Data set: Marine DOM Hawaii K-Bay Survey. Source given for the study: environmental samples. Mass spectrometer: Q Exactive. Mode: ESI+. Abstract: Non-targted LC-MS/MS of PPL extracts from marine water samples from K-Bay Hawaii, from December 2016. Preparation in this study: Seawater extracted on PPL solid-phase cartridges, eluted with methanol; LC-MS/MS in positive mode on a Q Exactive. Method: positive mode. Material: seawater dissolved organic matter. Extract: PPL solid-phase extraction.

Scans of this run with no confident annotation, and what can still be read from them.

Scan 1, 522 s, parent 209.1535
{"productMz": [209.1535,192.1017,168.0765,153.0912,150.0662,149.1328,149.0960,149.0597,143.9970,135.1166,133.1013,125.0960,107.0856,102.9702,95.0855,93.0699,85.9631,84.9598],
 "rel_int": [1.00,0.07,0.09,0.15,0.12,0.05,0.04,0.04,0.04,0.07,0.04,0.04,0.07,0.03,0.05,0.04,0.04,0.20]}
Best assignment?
Low-mass fragments fit 149.1328 C11H17+, 135.1166 C10H15+, 133.1013 C10H13+, 107.0856 C8H11+, 95.0855 C7H11+, 93.0699 C7H9+. Formula: undetermined. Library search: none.

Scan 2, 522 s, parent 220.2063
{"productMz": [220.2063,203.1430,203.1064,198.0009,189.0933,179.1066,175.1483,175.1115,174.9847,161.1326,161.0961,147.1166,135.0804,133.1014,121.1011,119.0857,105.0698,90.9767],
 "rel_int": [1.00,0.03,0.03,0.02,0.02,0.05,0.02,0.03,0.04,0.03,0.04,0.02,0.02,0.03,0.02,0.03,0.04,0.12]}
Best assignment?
Low-mass fragments fit 161.1326 C12H17+, 147.1166 C11H15+, 133.1014 C10H13+, 121.1011 C9H13+, 119.0857 C9H11+, 105.0698 C8H9+. Formula: undetermined. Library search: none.

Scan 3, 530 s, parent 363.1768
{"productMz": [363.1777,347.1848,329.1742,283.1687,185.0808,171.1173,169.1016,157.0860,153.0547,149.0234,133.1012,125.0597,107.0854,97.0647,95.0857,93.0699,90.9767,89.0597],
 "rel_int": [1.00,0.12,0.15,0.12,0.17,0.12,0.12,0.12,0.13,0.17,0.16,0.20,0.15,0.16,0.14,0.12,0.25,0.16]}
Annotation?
Low-mass fragments fit 171.1173 C13H15+, 169.1016 C13H13+, 133.1012 C10H13+, 107.0854 C8H11+, 95.0857 C7H11+, 93.0699 C7H9+, 89.0597 C4H9O2+. Often a marker: 89.0597 (polyethylene glycol unit); isomers are possible. Formula: undetermined. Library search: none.

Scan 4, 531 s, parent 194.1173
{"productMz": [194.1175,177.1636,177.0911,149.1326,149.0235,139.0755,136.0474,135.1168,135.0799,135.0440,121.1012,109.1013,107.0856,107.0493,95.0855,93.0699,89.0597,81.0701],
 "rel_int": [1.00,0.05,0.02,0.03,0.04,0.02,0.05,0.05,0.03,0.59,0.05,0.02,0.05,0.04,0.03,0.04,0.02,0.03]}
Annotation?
Low-mass fragments fit 135.1168 C10H15+, 121.1012 C9H13+, 107.0856 C8H11+, 95.0855 C7H11+, 93.0699 C7H9+. Formula: undetermined. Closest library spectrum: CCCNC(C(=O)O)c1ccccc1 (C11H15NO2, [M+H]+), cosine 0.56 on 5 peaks; too weak to name it.

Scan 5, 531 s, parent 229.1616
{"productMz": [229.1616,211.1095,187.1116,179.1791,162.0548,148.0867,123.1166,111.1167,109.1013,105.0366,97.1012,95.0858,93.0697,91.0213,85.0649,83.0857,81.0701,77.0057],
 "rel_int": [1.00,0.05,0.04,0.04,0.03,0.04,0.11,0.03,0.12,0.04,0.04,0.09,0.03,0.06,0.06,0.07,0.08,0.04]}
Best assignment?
Low-mass fragments fit 123.1166 C9H15+, 111.1167 C8H15+, 109.1013 C8H13+, 97.1012 C7H13+, 95.0858 C7H11+, 83.0857 C6H11+, 81.0701 C6H9+. Formula: undetermined. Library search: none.

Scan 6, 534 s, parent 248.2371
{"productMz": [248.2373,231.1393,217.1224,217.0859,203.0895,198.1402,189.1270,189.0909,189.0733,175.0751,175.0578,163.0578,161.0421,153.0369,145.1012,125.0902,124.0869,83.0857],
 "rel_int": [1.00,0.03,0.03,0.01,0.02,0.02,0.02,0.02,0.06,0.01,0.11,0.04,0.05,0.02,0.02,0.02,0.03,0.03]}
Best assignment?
Low-mass fragments fit 83.0857 C6H11+. Formula: undetermined. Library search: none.

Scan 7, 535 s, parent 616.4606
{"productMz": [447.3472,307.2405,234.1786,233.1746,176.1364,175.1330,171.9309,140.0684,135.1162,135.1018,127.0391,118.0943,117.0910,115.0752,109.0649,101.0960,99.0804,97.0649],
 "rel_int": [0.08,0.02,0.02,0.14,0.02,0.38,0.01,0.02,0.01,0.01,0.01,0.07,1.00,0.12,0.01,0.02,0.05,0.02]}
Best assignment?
Formula: undetermined. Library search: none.

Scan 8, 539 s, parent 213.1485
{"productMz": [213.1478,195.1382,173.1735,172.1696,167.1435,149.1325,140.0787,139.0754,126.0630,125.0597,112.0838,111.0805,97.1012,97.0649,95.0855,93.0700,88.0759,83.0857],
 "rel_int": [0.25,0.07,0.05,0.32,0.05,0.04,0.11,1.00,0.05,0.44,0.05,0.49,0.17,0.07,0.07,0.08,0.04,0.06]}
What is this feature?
Low-mass fragments fit 97.1012 C7H13+, 95.0855 C7H11+, 93.0700 C7H9+, 83.0857 C6H11+. Formula: undetermined. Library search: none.

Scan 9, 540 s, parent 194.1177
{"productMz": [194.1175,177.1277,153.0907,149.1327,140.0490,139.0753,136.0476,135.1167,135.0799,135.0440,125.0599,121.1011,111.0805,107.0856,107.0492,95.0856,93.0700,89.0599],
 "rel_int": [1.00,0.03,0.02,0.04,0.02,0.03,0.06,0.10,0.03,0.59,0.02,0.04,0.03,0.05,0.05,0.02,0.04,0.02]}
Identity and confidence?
Low-mass fragments fit 135.1167 C10H15+, 121.1011 C9H13+, 107.0856 C8H11+, 93.0700 C7H9+. Formula: undetermined. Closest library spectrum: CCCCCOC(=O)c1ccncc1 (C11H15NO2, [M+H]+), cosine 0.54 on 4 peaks; too weak to name it.

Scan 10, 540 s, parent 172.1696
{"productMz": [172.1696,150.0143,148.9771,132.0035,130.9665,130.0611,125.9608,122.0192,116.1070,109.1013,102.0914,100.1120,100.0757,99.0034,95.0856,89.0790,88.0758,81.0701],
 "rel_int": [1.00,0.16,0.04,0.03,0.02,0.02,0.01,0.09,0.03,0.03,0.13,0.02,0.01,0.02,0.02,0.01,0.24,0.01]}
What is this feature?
Low-mass fragments fit 100.1120 C6H14N+, 88.0758 C4H10NO+. Formula: undetermined. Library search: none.

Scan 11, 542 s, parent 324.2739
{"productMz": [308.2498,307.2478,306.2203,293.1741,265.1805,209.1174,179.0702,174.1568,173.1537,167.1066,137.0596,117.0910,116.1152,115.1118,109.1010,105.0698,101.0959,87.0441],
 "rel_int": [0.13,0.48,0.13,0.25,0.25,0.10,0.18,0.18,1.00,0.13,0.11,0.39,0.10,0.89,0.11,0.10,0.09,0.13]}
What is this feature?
Low-mass fragments fit 109.1010 C8H13+, 105.0698 C8H9+, 87.0441 C4H7O2+. Formula: undetermined. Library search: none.

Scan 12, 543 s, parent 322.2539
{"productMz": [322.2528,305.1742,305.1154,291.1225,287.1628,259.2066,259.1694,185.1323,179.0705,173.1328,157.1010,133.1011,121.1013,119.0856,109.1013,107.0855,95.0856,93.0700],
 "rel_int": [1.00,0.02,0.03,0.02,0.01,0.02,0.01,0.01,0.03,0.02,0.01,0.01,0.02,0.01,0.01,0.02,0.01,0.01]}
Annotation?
Low-mass fragments fit 173.1328 C13H17+, 157.1010 C12H13+, 133.1011 C10H13+, 121.1013 C9H13+, 119.0856 C9H11+, 109.1013 C8H13+, 107.0855 C8H11+, 95.0856 C7H11+, 93.0700 C7H9+. Formula: undetermined. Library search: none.

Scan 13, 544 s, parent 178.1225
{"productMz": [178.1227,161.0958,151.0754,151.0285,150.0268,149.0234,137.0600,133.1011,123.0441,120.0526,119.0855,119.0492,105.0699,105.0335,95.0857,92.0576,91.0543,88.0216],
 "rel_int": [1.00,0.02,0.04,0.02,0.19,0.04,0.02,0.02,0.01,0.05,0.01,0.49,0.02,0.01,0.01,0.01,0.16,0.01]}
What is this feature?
Low-mass fragments fit 91.0543 C7H7+. Often a marker: 91.0543 (benzyl or tropylium); isomers are possible. Formula: undetermined. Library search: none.

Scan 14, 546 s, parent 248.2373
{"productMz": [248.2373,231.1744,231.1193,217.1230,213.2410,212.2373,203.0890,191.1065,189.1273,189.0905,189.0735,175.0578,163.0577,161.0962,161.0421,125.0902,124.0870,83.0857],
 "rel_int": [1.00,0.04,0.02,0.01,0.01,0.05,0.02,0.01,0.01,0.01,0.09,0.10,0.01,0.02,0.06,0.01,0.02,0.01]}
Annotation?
Low-mass fragments fit 83.0857 C6H11+. Formula: undetermined. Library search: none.

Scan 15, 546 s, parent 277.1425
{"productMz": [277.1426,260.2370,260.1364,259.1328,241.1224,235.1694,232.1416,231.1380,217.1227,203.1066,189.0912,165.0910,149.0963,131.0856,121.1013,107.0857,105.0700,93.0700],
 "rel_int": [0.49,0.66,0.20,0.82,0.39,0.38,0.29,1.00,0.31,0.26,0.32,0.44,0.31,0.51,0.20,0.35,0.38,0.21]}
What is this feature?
Low-mass fragments fit 131.0856 C10H11+, 121.1013 C9H13+, 107.0857 C8H11+, 105.0700 C8H9+, 93.0700 C7H9+. Formula: undetermined. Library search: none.

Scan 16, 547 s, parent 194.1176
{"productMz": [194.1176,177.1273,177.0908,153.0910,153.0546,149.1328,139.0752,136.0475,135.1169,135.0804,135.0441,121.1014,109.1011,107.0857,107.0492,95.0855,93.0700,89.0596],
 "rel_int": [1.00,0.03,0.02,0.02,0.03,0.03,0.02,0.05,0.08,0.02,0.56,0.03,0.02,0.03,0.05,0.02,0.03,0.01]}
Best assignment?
Low-mass fragments fit 135.1169 C10H15+, 121.1014 C9H13+, 107.0857 C8H11+, 93.0700 C7H9+. Formula: undetermined. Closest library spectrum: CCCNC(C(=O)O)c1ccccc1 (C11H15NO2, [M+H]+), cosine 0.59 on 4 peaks; too weak to name it.

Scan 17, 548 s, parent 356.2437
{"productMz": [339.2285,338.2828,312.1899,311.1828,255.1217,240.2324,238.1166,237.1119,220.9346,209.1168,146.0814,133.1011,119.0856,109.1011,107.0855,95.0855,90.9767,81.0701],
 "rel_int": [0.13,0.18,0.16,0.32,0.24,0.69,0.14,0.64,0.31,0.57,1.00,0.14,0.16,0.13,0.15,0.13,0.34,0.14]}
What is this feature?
Low-mass fragments fit 146.0814 C6H12NO3+, 133.1011 C10H13+, 119.0856 C9H11+, 109.1011 C8H13+, 107.0855 C8H11+, 95.0855 C7H11+, 81.0701 C6H9+. Formula: undetermined. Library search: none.

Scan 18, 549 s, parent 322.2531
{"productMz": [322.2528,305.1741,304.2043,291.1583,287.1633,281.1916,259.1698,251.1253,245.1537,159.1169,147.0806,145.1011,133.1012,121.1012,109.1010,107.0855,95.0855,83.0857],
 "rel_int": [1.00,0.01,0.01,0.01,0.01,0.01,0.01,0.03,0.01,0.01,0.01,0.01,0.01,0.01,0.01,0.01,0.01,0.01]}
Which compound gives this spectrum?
Low-mass fragments fit 159.1169 C12H15+, 145.1011 C11H13+, 133.1012 C10H13+, 121.1012 C9H13+, 109.1010 C8H13+, 107.0855 C8H11+, 95.0855 C7H11+, 83.0857 C6H11+. Formula: undetermined. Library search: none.

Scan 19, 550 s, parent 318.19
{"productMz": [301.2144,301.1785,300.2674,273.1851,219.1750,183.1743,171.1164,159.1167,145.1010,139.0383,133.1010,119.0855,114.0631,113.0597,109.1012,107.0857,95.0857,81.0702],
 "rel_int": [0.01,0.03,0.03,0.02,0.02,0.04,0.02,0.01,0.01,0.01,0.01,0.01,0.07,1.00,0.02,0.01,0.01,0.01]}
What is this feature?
Formula: undetermined. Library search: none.

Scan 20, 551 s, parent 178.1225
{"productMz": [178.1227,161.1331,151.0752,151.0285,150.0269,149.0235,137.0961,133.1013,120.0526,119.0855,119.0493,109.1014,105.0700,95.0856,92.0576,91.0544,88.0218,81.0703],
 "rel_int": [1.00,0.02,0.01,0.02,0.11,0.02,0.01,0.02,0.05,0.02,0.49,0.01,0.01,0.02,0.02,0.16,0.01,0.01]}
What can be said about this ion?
Low-mass fragments fit 91.0544 C7H7+. Often a marker: 91.0544 (benzyl or tropylium); isomers are possible. Formula: undetermined. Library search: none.

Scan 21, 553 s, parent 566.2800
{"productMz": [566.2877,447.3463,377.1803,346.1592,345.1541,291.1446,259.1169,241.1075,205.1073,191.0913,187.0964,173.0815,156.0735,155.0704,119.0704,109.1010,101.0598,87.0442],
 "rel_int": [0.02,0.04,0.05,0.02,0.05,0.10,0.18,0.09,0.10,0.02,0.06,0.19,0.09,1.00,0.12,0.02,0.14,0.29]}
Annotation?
Low-mass fragments fit 119.0704 C5H11O3+, 87.0442 C4H7O2+. Formula: undetermined. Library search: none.

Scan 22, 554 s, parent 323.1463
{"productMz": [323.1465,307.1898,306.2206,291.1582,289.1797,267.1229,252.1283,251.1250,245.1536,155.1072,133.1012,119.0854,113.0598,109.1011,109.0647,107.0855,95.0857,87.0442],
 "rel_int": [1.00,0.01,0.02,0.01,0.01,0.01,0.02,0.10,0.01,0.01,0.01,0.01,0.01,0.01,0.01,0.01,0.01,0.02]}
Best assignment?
Low-mass fragments fit 133.1012 C10H13+, 119.0854 C9H11+, 109.1011 C8H13+, 107.0855 C8H11+, 95.0857 C7H11+, 87.0442 C4H7O2+. Formula: undetermined. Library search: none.

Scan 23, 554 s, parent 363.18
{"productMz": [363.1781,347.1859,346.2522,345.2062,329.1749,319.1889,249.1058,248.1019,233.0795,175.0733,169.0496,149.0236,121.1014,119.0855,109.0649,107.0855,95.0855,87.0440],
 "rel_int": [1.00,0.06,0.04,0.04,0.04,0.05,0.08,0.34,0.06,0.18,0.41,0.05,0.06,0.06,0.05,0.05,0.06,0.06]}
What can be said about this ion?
Low-mass fragments fit 121.1014 C9H13+, 119.0855 C9H11+, 107.0855 C8H11+, 95.0855 C7H11+, 87.0440 C4H7O2+. Formula: undetermined. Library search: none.

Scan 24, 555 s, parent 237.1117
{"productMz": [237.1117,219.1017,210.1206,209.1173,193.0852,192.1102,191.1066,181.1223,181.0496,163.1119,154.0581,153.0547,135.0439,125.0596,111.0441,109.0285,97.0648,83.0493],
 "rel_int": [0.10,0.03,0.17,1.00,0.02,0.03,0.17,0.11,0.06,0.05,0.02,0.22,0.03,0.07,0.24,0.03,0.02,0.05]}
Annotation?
Formula: undetermined. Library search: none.

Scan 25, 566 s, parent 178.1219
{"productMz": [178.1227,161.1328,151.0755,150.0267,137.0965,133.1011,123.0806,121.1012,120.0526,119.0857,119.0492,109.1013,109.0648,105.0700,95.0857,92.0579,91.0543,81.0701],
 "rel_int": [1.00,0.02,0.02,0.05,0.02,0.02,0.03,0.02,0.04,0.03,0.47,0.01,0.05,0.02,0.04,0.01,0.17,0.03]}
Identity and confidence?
Low-mass fragments fit 119.0857 C9H11+, 95.0857 C7H11+, 91.0543 C7H7+, 81.0701 C6H9+. Often a marker: 91.0543 (benzyl or tropylium); isomers are possible. Formula: undetermined. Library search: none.
